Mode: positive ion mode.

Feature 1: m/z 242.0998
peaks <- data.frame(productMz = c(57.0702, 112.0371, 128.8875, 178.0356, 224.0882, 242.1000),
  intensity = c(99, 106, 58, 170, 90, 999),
  annotation = c("C4H9+", "C3H7NNaO2+", NA, NA, "C9H15NNaO4+", "C9H17NNaO5+ precursor"))
ID: Tentative composition C9H17NNaO5+. Eluted at 2.0 min.
Possible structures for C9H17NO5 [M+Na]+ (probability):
pantothenic acid, CC(C)(CO)C(O)C(=O)NCCC(=O)O (44%)
none of these (56%)

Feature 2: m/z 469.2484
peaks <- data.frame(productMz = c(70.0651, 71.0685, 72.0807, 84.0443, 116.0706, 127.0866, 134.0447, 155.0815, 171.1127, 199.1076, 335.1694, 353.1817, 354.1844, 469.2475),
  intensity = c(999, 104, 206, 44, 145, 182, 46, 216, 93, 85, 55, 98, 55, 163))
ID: C21H34N5O7+; most likely C21H33N5O7 as [M+H]+. No structure assigned. Class: Polypeptides. What was isolated is the M+1 isotope of that ion. Eluted at 3.1 min.

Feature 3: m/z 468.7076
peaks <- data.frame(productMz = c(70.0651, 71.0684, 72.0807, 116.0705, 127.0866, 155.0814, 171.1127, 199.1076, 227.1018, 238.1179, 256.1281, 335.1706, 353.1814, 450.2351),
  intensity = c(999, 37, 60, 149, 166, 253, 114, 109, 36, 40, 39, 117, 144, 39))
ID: Fragments with one fitting formula: 171.1127 C8H15N2O2+, 155.0814 C7H11N2O2+, 127.0866 C6H11N2O+, 116.0705 C5H10NO2+, 72.0807 C4H10N+, 70.0651 C4H8N+. Often a marker: 70.0651 (proline immonium); isomers are possible. Eluted at 3.2 min.

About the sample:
Sample origin: Mus musculus
MS platform: Q Exactive
Preparation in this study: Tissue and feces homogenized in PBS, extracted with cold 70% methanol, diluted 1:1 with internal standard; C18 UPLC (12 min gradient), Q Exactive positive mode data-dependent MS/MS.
Sample metadata: material: liver; extract: 70% methanol
Title: BAAT knockout mouse metabolome
